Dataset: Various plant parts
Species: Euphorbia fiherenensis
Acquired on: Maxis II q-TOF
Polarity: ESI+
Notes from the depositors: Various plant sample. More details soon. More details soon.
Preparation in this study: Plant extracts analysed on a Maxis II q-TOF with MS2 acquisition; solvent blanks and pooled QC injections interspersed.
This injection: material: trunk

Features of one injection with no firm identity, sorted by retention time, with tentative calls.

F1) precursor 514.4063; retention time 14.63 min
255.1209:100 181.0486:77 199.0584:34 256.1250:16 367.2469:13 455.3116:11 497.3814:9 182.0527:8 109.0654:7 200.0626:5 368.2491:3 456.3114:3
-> C29H56NO6+; most likely C29H52O6 as [M+NH4]+. No structure assigned. Class: Fatty Acyls. Estimated probability 0.83.
Assigned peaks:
- 497.3814 = C29H53O6+ (NH3 lost)
- 255.1209 = C13H19O5+
- 199.0584 = C9H11O5+
- 181.0486 = C9H9O4+
- 109.0654 = C7H9O+

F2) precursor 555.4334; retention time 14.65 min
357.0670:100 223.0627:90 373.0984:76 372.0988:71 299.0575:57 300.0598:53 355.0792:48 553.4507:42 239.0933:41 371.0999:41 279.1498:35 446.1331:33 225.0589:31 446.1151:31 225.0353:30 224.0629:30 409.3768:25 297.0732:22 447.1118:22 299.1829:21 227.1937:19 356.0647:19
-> Tentative composition C31H59N2O6+. Another ion of the same compound would help confirm this. Much of the strong signal is not assigned to this ion.

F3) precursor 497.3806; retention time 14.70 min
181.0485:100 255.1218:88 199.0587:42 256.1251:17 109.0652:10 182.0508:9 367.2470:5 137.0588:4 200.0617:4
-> C29H53O6+; most likely C29H52O6 as [M+H]+. No structure assigned. Estimated probability 0.82.
Assigned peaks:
- 367.2470 = C21H35O5+ (C8H18O lost)
- 255.1218 = C13H19O5+
- 199.0587 = C9H11O5+
- 181.0485 = C9H9O4+
- 109.0652 = C7H9O+

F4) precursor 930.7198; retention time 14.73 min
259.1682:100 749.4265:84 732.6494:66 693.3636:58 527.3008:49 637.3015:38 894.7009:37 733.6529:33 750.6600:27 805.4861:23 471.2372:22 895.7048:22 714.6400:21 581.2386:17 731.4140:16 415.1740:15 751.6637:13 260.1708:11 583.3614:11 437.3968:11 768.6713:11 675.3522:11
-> Mass differences fit 2 H2O to 894.7009, C6H10O5 to 768.6713, C6H12O6 to 750.6600. No confident formula. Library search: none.

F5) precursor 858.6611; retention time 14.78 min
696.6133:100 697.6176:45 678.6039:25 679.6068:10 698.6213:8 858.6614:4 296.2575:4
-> Probably HexCer 42:2;O5, C48H91NO11, as [M+H]+. A better scan would help confirm this. Estimated probability 0.73.
Assigned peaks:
- 858.6614 = C48H92NO11+ (precursor)
- 696.6133 = C42H82NO6+ (C6H10O5 lost)
- 678.6039 = C42H80NO5+ (C6H12O6 lost)
- 296.2575 = C18H34NO2+

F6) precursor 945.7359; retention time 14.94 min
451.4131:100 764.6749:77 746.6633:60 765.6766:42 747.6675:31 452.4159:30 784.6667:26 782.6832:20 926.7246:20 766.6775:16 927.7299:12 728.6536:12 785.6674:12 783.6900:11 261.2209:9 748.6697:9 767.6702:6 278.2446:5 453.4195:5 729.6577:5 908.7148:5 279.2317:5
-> Mass differences fit H2O to 927.7299, C6H12O6 to 765.6766. No confident formula. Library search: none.

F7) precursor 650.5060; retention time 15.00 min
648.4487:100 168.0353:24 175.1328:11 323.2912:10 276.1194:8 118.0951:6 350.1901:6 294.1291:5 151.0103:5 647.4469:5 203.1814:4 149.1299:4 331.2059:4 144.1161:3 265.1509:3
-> Tentative composition C38H68NO7+. A better scan would help confirm this. Much of the strong signal is not assigned to this ion.

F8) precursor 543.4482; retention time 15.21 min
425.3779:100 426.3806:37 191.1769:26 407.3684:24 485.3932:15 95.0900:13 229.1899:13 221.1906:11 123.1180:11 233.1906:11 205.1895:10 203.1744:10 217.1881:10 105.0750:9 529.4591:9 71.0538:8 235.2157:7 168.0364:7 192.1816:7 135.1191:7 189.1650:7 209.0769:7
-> Tentative composition C34H59N2O3+. Another ion of the same compound would help confirm this. Estimated probability 0.57.
Assigned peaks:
- 485.3932 = C32H53O3+ (C2H6N2 lost)
- 407.3684 = C30H47+ (C4H12N2O3 lost)
- 235.2157 = C15H27N2+
- 233.1906 = C16H25O+
- 229.1899 = C12H25N2O2+
- 221.1906 = C15H25O+
- 217.1881 = C11H25N2O2+
- 205.1895 = C10H25N2O2+
- 203.1744 = C10H23N2O2+
- 189.1650 = C14H21+
- 123.1180 = C9H15+

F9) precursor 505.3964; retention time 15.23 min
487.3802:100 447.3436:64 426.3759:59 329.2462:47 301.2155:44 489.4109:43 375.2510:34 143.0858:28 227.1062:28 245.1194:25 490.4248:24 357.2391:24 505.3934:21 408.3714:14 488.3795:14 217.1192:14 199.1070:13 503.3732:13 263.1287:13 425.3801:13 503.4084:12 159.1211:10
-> No confident formula. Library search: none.

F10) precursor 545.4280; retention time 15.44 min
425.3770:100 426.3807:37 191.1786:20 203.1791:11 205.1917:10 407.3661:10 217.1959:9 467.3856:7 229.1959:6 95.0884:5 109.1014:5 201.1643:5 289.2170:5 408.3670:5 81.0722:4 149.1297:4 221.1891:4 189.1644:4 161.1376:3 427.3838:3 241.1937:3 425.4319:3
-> Candidate ion formulas, none certain: C33H57N2O4+, score 0.11. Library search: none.

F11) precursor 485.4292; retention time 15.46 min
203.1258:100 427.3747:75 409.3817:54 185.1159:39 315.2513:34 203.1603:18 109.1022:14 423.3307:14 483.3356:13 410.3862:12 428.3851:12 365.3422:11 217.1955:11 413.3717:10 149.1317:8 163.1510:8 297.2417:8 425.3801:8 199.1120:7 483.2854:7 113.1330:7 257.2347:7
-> Fragments with one fitting formula: 113.1330 C8H17+, 109.1022 C8H13+. Candidate ion formulas, none certain: C28H57N2O4+, score 0.37. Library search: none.

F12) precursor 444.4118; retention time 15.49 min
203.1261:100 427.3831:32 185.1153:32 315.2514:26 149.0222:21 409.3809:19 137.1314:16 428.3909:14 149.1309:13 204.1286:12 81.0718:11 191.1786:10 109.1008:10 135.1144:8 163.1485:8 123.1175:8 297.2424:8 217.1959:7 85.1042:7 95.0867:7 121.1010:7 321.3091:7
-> Mass differences fit NH3 to 427.3831. Fragments with one fitting formula: 163.1485 C12H19+, 123.1175 C9H15+, 95.0867 C7H11+. No confident formula. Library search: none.

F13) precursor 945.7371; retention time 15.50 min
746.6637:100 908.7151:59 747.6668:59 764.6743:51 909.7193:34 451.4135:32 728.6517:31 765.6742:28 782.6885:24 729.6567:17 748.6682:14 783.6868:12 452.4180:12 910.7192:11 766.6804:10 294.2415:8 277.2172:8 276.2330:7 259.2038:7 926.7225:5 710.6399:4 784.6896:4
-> Mass differences fit 2 H2O to 909.7193, C6H10O5 to 783.6868, C6H12O6 to 765.6742. No confident formula. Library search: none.

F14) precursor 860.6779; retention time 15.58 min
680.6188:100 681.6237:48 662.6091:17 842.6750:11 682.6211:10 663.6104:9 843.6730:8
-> A weak lead: HexCer 42:1;O5, C48H93NO11, [M+H]+. Estimated probability 0.65.
Assigned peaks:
- 842.6750 = C48H92NO10+ (H2O lost)
- 680.6188 = C42H82NO5+ (C6H12O6 lost)
- 663.6104 = C46H79O2+ (C2H15NO9 lost)
- 662.6091 = C42H80NO4+ (C6H14O7 lost)

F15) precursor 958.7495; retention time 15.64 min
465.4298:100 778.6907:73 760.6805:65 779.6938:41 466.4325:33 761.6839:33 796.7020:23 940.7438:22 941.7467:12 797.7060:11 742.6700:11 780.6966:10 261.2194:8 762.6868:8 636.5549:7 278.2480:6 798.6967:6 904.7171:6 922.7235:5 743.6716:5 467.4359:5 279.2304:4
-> Mass differences fit H2O to 940.7438, C6H10O5 to 796.7020, C6H12O6 to 778.6907. No confident formula. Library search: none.
